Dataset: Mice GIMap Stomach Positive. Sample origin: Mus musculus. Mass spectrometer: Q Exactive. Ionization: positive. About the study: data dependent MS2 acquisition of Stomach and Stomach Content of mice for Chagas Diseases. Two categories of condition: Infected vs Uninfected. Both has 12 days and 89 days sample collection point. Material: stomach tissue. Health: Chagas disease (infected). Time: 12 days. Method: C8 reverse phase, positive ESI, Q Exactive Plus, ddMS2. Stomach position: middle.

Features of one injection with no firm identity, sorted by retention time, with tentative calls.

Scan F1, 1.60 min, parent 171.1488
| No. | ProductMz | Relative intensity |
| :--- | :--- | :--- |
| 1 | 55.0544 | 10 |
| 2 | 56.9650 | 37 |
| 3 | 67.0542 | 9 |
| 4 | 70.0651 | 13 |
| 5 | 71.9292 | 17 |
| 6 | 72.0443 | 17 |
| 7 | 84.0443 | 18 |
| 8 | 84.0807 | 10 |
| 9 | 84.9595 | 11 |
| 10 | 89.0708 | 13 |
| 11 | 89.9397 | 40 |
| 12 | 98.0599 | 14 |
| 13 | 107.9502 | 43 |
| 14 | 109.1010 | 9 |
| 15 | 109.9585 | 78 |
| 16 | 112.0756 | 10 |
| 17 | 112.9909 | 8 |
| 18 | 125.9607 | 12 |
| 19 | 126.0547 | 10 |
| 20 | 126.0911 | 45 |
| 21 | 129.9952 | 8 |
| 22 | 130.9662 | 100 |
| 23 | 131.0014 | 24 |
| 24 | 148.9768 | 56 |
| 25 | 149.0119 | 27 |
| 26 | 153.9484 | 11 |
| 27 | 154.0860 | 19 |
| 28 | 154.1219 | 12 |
Best ion formula, uncertain: C9H19N2O+. Much of the strong signal is not assigned to this ion.

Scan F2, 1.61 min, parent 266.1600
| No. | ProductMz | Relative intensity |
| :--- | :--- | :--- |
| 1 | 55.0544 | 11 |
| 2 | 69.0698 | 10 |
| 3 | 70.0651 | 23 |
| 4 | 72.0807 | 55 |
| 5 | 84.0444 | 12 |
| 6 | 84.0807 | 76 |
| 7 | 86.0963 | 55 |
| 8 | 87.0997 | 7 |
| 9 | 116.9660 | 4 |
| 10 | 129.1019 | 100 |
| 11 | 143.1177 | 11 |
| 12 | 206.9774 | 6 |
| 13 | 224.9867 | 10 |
Best ion formula, uncertain: C11H24NO6+. This ion alone may not settle the call. Estimated probability 0.51.
Peak formulas, by exact mass: 55.0544: C4H7+ | 69.0698: C5H9+ loss of C6H15NO6 | 70.0651: C4H8N+ loss of C7H16O6 | 72.0807: C4H10N+ loss of C7H14O6 | 84.0444: C4H6NO+ loss of C7H18O5 | 84.0807: C5H10N+ loss of C6H14O6 | 86.0963: C5H12N+ loss of C6H12O6

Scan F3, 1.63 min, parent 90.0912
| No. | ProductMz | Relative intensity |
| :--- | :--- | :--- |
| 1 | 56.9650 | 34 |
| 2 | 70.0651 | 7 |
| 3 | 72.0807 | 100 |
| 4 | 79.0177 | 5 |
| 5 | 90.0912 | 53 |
Tentatively Dimethylethanolamine, CN(C)CCO or a related isomer (C4H11NO, [M+H]+). Estimated probability 0.51.
Peak formulas, by exact mass: 72.0807: C4H10N+ loss of H2O | 90.0912: C4H12NO+ (precursor)
Possible structures for C4H11NO [M+H]+ (probability): Dimethylethanolamine, CN(C)CCO: 0.49 | other: 0.51

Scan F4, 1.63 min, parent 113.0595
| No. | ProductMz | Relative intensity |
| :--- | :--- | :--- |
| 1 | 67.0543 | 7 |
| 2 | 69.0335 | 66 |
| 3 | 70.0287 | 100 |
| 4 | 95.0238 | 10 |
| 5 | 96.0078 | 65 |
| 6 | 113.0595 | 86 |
Ion C6H9O2+, likely [M+H]+ of C6H8O2; structure open.

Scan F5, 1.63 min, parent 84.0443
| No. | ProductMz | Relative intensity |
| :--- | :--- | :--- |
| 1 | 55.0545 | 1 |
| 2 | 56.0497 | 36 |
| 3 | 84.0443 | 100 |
Ion C4H6NO+, likely [M+H]+ of C4H5NO; structure open. Estimated probability 0.80.
Peak formulas, by exact mass: 56.0497: C3H6N+ loss of CO | 84.0443: C4H6NO+ (precursor)

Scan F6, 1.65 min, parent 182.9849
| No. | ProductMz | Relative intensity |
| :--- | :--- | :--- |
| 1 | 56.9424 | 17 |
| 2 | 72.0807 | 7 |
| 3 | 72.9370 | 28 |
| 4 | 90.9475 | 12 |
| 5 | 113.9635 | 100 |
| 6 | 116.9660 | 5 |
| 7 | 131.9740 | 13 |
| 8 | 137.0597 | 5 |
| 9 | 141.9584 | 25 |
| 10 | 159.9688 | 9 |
Likely inorganic or metal-containing ion. Estimated probability 0.80.

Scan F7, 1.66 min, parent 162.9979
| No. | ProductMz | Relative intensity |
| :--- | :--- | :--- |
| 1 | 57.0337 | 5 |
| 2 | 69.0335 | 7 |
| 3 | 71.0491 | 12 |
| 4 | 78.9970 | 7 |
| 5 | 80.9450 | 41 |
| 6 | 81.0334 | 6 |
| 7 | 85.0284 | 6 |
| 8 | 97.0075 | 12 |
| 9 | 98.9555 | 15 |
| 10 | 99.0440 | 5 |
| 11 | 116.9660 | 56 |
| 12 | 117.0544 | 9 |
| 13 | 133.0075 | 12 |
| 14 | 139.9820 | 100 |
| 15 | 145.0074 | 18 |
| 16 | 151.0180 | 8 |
No confident formula. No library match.

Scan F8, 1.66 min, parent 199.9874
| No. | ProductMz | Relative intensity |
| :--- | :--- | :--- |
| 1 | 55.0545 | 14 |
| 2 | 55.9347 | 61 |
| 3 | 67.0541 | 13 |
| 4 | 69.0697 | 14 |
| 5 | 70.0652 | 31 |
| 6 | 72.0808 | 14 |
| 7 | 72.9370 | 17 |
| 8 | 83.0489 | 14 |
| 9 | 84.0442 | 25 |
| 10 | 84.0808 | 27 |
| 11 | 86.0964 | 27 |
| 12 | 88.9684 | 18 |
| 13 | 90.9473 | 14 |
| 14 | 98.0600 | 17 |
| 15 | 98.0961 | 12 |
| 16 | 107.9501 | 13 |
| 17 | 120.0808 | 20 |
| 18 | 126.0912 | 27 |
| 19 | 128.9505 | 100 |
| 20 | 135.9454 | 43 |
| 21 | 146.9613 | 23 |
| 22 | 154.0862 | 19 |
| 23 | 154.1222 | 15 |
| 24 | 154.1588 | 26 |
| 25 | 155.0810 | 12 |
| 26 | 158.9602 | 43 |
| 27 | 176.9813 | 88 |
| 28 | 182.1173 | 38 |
Probably not a sample metabolite as such: iron adduct ion, FeC5H8N2O3+. Estimated probability 0.95.

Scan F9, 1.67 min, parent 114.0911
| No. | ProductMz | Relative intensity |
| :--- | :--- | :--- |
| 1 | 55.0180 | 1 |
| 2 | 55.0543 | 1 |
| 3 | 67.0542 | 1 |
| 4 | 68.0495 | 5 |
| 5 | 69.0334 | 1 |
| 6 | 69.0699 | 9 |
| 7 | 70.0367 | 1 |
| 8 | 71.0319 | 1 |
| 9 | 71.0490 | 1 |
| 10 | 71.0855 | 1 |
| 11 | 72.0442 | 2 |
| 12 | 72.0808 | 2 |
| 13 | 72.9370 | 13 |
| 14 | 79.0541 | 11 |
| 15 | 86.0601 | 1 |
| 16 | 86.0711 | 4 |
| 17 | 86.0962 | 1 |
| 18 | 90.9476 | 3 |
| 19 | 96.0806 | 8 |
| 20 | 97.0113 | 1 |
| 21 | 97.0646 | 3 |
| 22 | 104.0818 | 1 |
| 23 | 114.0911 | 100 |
[M+H]+ of C6H11NO; best candidate, uncertain: Caprolactam, OC1=NCCCCC1. Estimated probability 0.53.
Peak formulas, by exact mass: 55.0180: C3H3O+ loss of C3H9N | 55.0543: C4H7+ loss of C2H5NO | 67.0542: C5H7+ loss of CH5NO | 68.0495: C4H6N+ loss of C2H6O | 69.0334: C4H5O+ loss of C2H7N | 69.0699: C5H9+ loss of CH3NO | 71.0490: C4H7O+ loss of C2H5N | 71.0855: C5H11+ loss of HNCO | 72.0442: C3H6NO+ loss of C3H6 | 72.0808: C4H10N+ loss of C2H2O | 79.0541: C6H7+ loss of H2O + NH3 | 86.0601: C4H8NO+ loss of C2H4 | 86.0962: C5H12N+ loss of CO | 96.0806: C6H10N+ loss of H2O | 97.0646: C6H9O+ loss of NH3 | 114.0911: C6H12NO+ (precursor)
Possible structures (probability): Caprolactam, OC1=NCCCCC1 as [M+H]+: 0.53 | Aminocaproic acid, NCCCCCC(=O)O as [M+H-H2O]+: 0.04 | other: 0.43

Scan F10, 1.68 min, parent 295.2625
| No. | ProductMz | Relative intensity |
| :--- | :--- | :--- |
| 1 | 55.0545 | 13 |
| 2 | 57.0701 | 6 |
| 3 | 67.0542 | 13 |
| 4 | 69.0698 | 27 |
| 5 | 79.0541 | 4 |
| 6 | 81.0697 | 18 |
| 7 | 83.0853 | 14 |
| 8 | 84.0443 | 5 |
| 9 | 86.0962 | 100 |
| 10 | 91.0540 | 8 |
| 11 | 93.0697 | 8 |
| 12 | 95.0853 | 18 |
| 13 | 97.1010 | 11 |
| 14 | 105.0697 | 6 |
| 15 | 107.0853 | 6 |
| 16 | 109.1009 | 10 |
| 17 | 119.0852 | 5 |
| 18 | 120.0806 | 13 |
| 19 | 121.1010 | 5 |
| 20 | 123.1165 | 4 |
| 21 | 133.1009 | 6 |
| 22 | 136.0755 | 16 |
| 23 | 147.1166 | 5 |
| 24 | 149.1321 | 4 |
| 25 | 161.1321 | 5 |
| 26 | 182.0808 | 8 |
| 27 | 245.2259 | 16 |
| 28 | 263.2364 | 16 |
Losses from the precursor: CH4O to 263.2364. Small ions: 121.1010 C9H13+, 109.1009 C8H13+, 107.0853 C8H11+, 97.1010 C7H13+, 95.0853 C7H11+, 93.0697 C7H9+, 91.0540 C7H7+, 86.0962 C5H12N+, 83.0853 C6H11+, 81.0697 C6H9+, 69.0698 C5H9+, 67.0542 C5H7+, 57.0701 C4H9+, 55.0545 C4H7+. Possible markers: 86.0962 (leucine or isoleucine immonium). No confident formula. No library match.

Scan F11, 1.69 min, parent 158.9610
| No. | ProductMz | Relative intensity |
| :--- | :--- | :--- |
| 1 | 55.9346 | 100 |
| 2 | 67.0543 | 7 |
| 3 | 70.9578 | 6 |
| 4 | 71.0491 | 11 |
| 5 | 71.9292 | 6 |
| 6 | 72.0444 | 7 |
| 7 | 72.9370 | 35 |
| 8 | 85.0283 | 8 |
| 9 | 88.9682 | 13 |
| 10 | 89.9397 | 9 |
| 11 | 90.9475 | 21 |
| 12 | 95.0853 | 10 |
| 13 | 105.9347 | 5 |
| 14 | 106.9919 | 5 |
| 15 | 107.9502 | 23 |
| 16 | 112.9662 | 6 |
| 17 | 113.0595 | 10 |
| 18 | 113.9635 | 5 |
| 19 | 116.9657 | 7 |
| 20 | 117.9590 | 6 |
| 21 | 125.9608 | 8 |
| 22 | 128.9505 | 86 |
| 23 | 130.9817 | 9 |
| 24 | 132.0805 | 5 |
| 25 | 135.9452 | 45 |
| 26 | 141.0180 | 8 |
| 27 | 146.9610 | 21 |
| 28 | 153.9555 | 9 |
Likely inorganic or metal-containing ion. Estimated probability 0.80.

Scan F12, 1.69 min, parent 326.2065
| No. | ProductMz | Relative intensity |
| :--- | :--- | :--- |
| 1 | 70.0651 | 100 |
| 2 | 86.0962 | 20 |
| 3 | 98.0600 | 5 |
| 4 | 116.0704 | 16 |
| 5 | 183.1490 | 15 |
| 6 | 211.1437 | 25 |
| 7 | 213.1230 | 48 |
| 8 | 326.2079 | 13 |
Tentatively Ile-Pro-Pro, CCC(C)C(N)C(=O)N1CCCC1C(=O)N1CCCC1C(=O)O or a related isomer (C16H27N3O4, [M+H]+). Estimated probability 0.57.
Peak formulas, by exact mass: 70.0651: C4H8N+ | 86.0962: C5H12N+ | 98.0600: C5H8NO+ | 116.0704: C5H10NO2+ | 183.1490: C10H19N2O+ loss of C6H9NO3 | 211.1437: C11H19N2O2+ loss of C5H9NO2 | 213.1230: C10H17N2O3+ loss of C6H11NO | 326.2079: C16H28N3O4+ (precursor)
Possible structures for C16H27N3O4 [M+H]+ (probability): Ile-Pro-Pro, CCC(C)C(N)C(=O)N1CCCC1C(=O)N1CCCC1C(=O)O: 0.57 | Leu-Pro-Pro, CC(C)CC(N)C(=O)N1CCCC1C(=O)N1CCCC1C(=O)O: 0.13 | other: 0.30

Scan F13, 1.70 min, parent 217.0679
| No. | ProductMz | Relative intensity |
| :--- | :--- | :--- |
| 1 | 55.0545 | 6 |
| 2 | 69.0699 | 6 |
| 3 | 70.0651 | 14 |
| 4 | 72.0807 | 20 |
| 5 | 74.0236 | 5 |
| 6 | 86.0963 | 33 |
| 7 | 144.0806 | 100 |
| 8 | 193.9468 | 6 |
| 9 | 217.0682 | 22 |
Small ions: 144.0806 C10H10N+, 74.0236 C2H4NO2+, 70.0651 C4H8N+, 55.0545 C4H7+. No confident formula. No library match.

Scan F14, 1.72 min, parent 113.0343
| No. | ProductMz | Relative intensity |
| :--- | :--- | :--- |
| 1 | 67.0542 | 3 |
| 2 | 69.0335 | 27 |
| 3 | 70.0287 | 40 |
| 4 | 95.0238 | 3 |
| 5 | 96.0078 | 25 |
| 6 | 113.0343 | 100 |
Tentatively Uracil, O=c1cc[nH]c(=O)[nH]1 or a related isomer (C4H4N2O2, [M+H]+). Class: Diazines. Estimated probability 0.58.
Peak formulas, by exact mass: 70.0287: C3H4NO+ loss of HNCO | 95.0238: C4H3N2O+ loss of H2O | 96.0078: C4H2NO2+ loss of NH3 | 113.0343: C4H5N2O2+ (precursor)
Possible structures for C4H4N2O2 [M+H]+ (probability): Uracil, O=c1cc[nH]c(=O)[nH]1: 0.40 | other: 0.60

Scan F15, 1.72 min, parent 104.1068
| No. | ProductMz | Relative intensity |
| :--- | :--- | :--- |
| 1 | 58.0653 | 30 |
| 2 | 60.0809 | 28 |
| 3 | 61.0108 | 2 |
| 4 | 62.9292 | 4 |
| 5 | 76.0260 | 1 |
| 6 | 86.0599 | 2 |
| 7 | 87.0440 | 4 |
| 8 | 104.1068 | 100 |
[M]+ of C5H14NO; best candidate, uncertain: Choline, C[N+](C)(C)CCO. Class: Organonitrogen compounds. Estimated probability 0.68.
Peak formulas, by exact mass: 58.0653: C3H8N+ loss of C2H6O | 60.0809: C3H10N+ loss of C2H4O | 104.1068: C5H14NO+ (precursor)
Possible structures for C5H14NO [M]+ (probability): Choline, C[N+](C)(C)CCO: 0.68 | other: 0.32
